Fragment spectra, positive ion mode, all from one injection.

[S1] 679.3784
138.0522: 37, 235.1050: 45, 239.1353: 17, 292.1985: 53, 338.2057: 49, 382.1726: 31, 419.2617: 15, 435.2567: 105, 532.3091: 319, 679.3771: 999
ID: Composition C34H52N6NaO7+; not identified further. RT = 2.1 min

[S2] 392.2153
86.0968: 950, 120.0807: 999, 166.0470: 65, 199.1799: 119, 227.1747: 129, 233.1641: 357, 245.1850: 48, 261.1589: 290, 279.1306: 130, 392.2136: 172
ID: C18H31N3NaO5+; most likely C18H31N3O5 as [M+Na]+. No structure assigned. Another ion of the same compound would help confirm this. RT = 2.1 min.
Peak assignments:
  392.2136 C18H31N3NaO5+ precursor
  261.1589 C13H22N2NaO2+
  120.0807 C8H10N+
  86.0968 C5H12N+

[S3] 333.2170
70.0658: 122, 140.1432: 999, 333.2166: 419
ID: [M+H]+ of C19H28N2O3; a weak lead is CCCCCN1CCCC1C(=O)NC(Cc1ccccc1)C(=O)O or something close to it. Class: Carboxylic acids and derivatives. RT = 2.1 min.
Possible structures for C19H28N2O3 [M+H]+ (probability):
  51% CCCCCN1CCCC1C(=O)NC(Cc1ccccc1)C(=O)O
  49% not listed
Peak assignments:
  333.2166 C19H29N2O3+ precursor
  140.1432 C9H18N+
  70.0658 C4H8N+

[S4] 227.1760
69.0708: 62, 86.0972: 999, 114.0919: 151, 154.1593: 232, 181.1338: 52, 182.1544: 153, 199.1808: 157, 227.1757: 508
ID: [M+H]+ of C12H22N2O2; a weak lead is Cyclo(L-leucyl-leucyl), CC(C)CC1NC(=O)C(CC(C)C)NC1=O or something close to it. Class: Carboxylic acids and derivatives. RT = 2.2 min.
Possible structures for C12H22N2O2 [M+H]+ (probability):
  51% Cyclo(L-leucyl-leucyl), CC(C)CC1NC(=O)C(CC(C)C)NC1=O
  4% Cyclo-(Leu-Ile), CCC(C)C1N=C(O)C(CC(C)C)N=C1O
  45% not listed
Peak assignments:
  227.1757 C12H23N2O2+ precursor
  199.1808 C11H23N2O+
  182.1544 C11H20NO+
  181.1338 C10H17N2O+
  154.1593 C10H20N+
  114.0919 C6H12NO+
  86.0972 C5H12N+
  69.0708 C5H9+

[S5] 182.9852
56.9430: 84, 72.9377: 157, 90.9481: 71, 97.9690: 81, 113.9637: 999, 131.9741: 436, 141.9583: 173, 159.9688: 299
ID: Likely inorganic or metal-containing ion. RT = 2.2 min

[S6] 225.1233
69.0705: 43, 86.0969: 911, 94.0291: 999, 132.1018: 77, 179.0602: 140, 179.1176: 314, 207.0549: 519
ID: [M+H]+ of C11H16N2O3; a weak lead is 3-methyl-2-(1H-pyrrole-2-carbonylamino)pentanoic acid, CCC(C)C(NC(=O)c1ccc[nH]1)C(=O)O or something close to it. Class: Carboxylic acids and derivatives. RT = 2.2 min.
Possible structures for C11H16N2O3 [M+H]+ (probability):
  41% 3-methyl-2-(1H-pyrrole-2-carbonylamino)pentanoic acid, CCC(C)C(NC(=O)c1ccc[nH]1)C(=O)O
  59% not listed
Peak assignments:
  179.1176 C10H15N2O+
  132.1018 C6H14NO2+
  94.0291 C5H4NO+
  86.0969 C5H12N+
  69.0705 C5H9+

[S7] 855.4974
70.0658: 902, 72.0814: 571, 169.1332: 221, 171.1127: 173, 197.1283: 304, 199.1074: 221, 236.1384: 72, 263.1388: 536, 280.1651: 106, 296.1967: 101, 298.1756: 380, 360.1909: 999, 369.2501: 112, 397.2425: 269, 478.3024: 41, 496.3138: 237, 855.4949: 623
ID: [M+H]+ of C43H66N8O10; a weak lead is CC(C)C(NC(=O)C(NC(=O)C1CCCN1C(=O)C(N)C(C)O)C(C)C)C(=O)NC(C(=O)N1CCCC1C(=O)N1CCCC1C(=O)NC(Cc1ccccc1)C(=O)O)C(C)C or something close to it. Class: Polypeptides. RT = 2.2 min.
Possible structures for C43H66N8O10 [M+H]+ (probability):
  51% CC(C)C(NC(=O)C(NC(=O)C1CCCN1C(=O)C(N)C(C)O)C(C)C)C(=O)NC(C(=O)N1CCCC1C(=O)N1CCCC1C(=O)NC(Cc1ccccc1)C(=O)O)C(C)C
  49% not listed
Peak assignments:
  855.4949 C43H67N8O10+ precursor
  298.1756 C12H22N6O3+•
  296.1967 C15H26N3O3+
  280.1651 C12H20N6O2+•
  263.1388 C14H19N2O3+
  199.1074 C9H15N2O3+
  197.1283 C10H17N2O2+
  171.1127 C8H15N2O2+
  169.1332 C9H17N2O+
  72.0814 C4H10N+
  70.0658 C4H8N+

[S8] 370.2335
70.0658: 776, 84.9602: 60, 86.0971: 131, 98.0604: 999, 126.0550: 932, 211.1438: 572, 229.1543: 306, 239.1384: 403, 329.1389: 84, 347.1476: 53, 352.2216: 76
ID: C18H32N3O5+; most likely C18H31N3O5 as [M+H]+. No structure assigned. Class: Carboxylic acids and derivatives. RT = 2.2 min.
Possible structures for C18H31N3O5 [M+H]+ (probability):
  6% CCC(C)C(NC(=O)C1CCCN1C=O)C(=O)NC(CC(C)C)C(=O)O (in silico)
  6% CCC(C)C(NC(=O)C(NC(=O)C1CCCN1C=O)C(C)CC)C(=O)O (in silico)
  88% not listed
Peak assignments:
  229.1543 C11H21N2O3+
  211.1438 C11H19N2O2+
  126.0550 C6H8NO2+
  98.0604 C5H8NO+
  86.0971 C5H12N+
  70.0658 C4H8N+

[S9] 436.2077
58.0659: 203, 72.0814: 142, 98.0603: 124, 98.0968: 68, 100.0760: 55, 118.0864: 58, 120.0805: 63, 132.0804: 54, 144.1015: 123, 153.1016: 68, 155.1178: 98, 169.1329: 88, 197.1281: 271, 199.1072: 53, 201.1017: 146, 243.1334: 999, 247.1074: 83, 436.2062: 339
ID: C21H30N3O7+; most likely C21H29N3O7 as [M+H]+. No structure assigned. RT = 2.3 min.
Peak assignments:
  436.2062 C21H30N3O7+ precursor
  247.1074 C13H15N2O3+
  201.1017 C12H13N2O+
  199.1072 C9H15N2O3+
  197.1281 C10H17N2O2+
  169.1329 C9H17N2O+
  155.1178 C8H15N2O+
  153.1016 C8H13N2O+
  144.1015 C7H14NO2+
  132.0804 C9H10N+
  120.0805 C8H10N+
  118.0864 C5H12NO2+
  100.0760 C5H10NO+
  98.0968 C6H12N+
  98.0603 C5H8NO+
  72.0814 C4H10N+
  58.0659 C3H8N+

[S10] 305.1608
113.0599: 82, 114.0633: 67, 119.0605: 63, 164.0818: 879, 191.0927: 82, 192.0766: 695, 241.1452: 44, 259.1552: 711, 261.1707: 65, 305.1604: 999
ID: Tentative composition C14H25O7+. May be an in-source fragment. RT = 2.3 min

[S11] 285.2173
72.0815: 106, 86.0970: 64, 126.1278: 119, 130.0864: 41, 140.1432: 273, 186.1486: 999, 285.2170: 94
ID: C15H29N2O3+; most likely C15H28N2O3 as [M+H]+. No structure assigned. Class: Carboxylic acids and derivatives. RT = 2.3 min.
Peak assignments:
  285.2170 C15H29N2O3+ precursor
  186.1486 C10H20NO2+
  140.1432 C9H18N+
  130.0864 C6H12NO2+
  126.1278 C8H16N+
  86.0970 C5H12N+
  72.0815 C4H10N+

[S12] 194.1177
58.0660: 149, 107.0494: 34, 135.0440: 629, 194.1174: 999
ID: [M]+ of C11H16NO2; best candidate, uncertain: (4-carboxyphenyl)methyl-trimethylazanium, C[N+](C)(C)Cc1ccc(C(=O)O)cc1. RT = 2.4 min.
Possible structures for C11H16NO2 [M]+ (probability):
  58% (4-carboxyphenyl)methyl-trimethylazanium, C[N+](C)(C)Cc1ccc(C(=O)O)cc1
  6% (3-carboxyphenyl)methyl-trimethylazanium, C[N+](C)(C)Cc1cccc(C(=O)O)c1
  36% not listed
Peak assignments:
  194.1174 C11H16NO2+ precursor
  135.0440 C8H7O2+
  107.0494 C7H7O+
  58.0660 C3H8N+

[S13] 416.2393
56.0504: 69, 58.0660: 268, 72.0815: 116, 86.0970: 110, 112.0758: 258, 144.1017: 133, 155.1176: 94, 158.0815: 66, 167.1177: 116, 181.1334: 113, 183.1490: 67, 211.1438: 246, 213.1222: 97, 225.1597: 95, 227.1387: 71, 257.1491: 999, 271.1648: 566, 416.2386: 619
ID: C19H34N3O7+; most likely C19H33N3O7 as [M+H]+. No structure assigned. RT = 2.4 min

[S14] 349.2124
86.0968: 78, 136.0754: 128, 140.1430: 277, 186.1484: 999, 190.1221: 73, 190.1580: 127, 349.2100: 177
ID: Tentative composition C19H29N2O4+. RT = 2.4 min.
Peak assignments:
  349.2100 C19H29N2O4+ precursor
  190.1221 C12H16NO+
  186.1484 C10H20NO2+
  140.1430 C9H18N+
  136.0754 C8H10NO+
  86.0968 C5H12N+

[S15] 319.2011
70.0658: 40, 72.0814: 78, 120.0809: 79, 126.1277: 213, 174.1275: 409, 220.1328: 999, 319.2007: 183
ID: Tentative composition C18H27N2O3+. RT = 2.4 min.
Peak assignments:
  319.2007 C18H27N2O3+ precursor
  220.1328 C13H18NO2+
  174.1275 C12H16N+
  126.1277 C8H16N+
  120.0809 C8H10N+
  72.0814 C4H10N+
  70.0658 C4H8N+

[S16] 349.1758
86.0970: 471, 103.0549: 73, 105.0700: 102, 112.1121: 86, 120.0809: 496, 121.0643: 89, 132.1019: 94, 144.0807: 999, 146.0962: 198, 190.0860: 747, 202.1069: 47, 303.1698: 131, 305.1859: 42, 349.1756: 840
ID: C18H25N2O5+; most likely C18H24N2O5 as [M+H]+. No structure assigned. Class: Carboxylic acids and derivatives. RT = 2.5 min.
Peak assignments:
  349.1756 C18H25N2O5+ precursor
  305.1859 C17H25N2O3+
  202.1069 C9H16NO4+
  190.0860 C11H12NO2+
  146.0962 C10H12N+
  144.0807 C10H10N+
  132.1019 C6H14NO2+
  121.0643 C8H9O+
  120.0809 C8H10N+
  112.1121 C7H14N+
  105.0700 C8H9+
  103.0549 C8H7+
  86.0970 C5H12N+

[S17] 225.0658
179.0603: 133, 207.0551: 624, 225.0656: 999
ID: [M+H]+ of C13H8N2O2, probably phenazine-1-carboxylic acid, O=C(O)c1cccc2nc3ccccc3nc12. Class: Diazanaphthalenes. RT = 2.5 min.
Possible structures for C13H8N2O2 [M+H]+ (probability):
  90% phenazine-1-carboxylic acid, O=C(O)c1cccc2nc3ccccc3nc12
  10% not listed
Peak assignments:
  225.0656 C13H9N2O2+ precursor
  207.0551 C13H7N2O+
  179.0603 C12H7N2+

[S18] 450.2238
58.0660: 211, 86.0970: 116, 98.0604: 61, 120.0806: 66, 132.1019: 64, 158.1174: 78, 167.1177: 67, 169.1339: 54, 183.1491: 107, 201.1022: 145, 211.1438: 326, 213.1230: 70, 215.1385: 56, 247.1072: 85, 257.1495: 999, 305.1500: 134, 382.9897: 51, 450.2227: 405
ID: Tentative composition C22H32N3O7+. Class: Carboxylic acids and derivatives. RT = 2.5 min.
Peak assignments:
  450.2227 C22H32N3O7+ precursor
  305.1500 C16H21N2O4+
  257.1495 C12H21N2O4+
  215.1385 C10H19N2O3+
  213.1230 C10H17N2O3+
  211.1438 C11H19N2O2+
  201.1022 C12H13N2O+
  183.1491 C10H19N2O+
  169.1339 C9H17N2O+
  167.1177 C9H15N2O+
  158.1174 C8H16NO2+
  132.1019 C6H14NO2+
  120.0806 C8H10N+
  98.0604 C5H8NO+
  86.0970 C5H12N+
  58.0660 C3H8N+

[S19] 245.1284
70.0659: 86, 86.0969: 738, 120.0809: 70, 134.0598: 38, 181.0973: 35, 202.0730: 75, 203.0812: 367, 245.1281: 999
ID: [M+H]+ of C14H16N2O2; a weak lead is cyclo(L-Phe-D-Pro), O=C1NC(Cc2ccccc2)C(=O)N2CCCC12 or something close to it. Class: Carboxylic acids and derivatives. RT = 2.5 min.
Possible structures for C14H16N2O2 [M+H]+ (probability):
  53% cyclo(L-Phe-D-Pro), O=C1NC(Cc2ccccc2)C(=O)N2CCCC12
  18% 3-benzylidene-6-propan-2-ylpiperazine-2,5-dione, CC(C)C1NC(=O)C(=Cc2ccccc2)NC1=O
  29% not listed
Peak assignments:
  245.1281 C14H17N2O2+ precursor
  203.0812 C11H11N2O2+
  181.0973 C9H13N2O2+
  134.0598 C8H8NO+
  120.0809 C8H10N+
  86.0969 C5H12N+
  70.0659 C4H8N+

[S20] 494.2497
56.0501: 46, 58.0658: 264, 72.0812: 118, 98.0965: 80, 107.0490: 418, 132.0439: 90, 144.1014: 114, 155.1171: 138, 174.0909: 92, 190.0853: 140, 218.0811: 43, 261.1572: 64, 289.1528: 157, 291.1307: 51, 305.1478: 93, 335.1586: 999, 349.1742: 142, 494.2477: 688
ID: By mass alone: 107.0490 C7H7O+, 98.0965 C6H12N+, 72.0812 C4H10N+. RT = 2.5 min

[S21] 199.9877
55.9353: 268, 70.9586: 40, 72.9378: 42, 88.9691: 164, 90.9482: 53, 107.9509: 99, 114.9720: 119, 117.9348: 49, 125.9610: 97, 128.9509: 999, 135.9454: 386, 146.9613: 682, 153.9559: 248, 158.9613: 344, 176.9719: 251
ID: Likely inorganic or metal-containing ion. RT = 2.6 min

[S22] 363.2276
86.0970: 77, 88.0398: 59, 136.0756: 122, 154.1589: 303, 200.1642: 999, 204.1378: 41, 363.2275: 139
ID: Tentative composition C20H31N2O4+. RT = 2.6 min.
Peak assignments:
  363.2275 C20H31N2O4+ precursor
  204.1378 C13H18NO+
  200.1642 C11H22NO2+
  154.1589 C10H20N+
  136.0756 C8H10NO+
  88.0398 C3H6NO2+
  86.0970 C5H12N+

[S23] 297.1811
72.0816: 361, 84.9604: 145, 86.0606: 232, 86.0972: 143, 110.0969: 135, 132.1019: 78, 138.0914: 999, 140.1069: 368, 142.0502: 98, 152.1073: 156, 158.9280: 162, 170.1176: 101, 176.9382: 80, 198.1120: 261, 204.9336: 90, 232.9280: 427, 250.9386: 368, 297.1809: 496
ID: Tentative composition C15H25N2O4+. The call may need more than this one scan. RT = 2.6 min.
Peak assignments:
  297.1809 C15H25N2O4+ precursor
  198.1120 C10H16NO3+
  170.1176 C9H16NO2+
  152.1073 C9H14NO+
  142.0502 C6H8NO3+
  140.1069 C8H14NO+
  138.0914 C8H12NO+
  132.1019 C6H14NO2+
  110.0969 C7H12N+
  86.0972 C5H12N+
  86.0606 C4H8NO+
  72.0816 C4H10N+

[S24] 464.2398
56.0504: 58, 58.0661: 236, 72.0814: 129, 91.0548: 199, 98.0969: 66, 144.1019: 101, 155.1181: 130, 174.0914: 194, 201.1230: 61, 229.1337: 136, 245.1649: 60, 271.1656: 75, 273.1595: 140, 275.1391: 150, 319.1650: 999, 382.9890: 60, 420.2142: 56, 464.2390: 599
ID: C23H34N3O7+; most likely C23H33N3O7 as [M+H]+. No structure assigned. RT = 2.7 min.
Peak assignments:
  464.2390 C23H34N3O7+ precursor
  420.2142 C21H30N3O6+
  319.1650 C17H23N2O4+
  275.1391 C15H19N2O3+
  273.1595 C16H21N2O2+
  271.1656 C13H23N2O4+
  245.1649 C15H21N2O+
  229.1337 C14H17N2O+
  201.1230 C9H17N2O3+
  174.0914 C11H12NO+
  155.1181 C8H15N2O+
  144.1019 C7H14NO2+
  98.0969 C6H12N+
  91.0548 C7H7+
  72.0814 C4H10N+
  58.0661 C3H8N+
  56.0504 C3H6N+

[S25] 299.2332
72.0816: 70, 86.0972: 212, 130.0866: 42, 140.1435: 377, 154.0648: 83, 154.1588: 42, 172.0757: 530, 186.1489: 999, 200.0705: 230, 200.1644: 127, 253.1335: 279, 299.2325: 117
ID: Tentative composition C16H31N2O3+. The call may need more than this one scan. RT = 2.7 min.
Possible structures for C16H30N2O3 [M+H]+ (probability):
  5% CC(C)CC(NC(=O)C(C(C)C)N1CCCCC1)C(=O)O
  5% CCC(C)C(NC(=O)C(C(C)C)N1CCCCC1)C(=O)O (in silico)
  90% not listed
Peak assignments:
  299.2325 C16H31N2O3+ precursor
  200.1644 C11H22NO2+
  186.1489 C10H20NO2+
  154.1588 C10H20N+
  140.1435 C9H18N+
  130.0866 C6H12NO2+
  86.0972 C5H12N+
  72.0816 C4H10N+

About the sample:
Instrument: Q Exactive Focus
Preparation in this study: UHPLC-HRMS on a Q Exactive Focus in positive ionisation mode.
Run type: medium control
Method: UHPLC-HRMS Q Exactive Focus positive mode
Study: PA M1 PA14 dataset workshop material
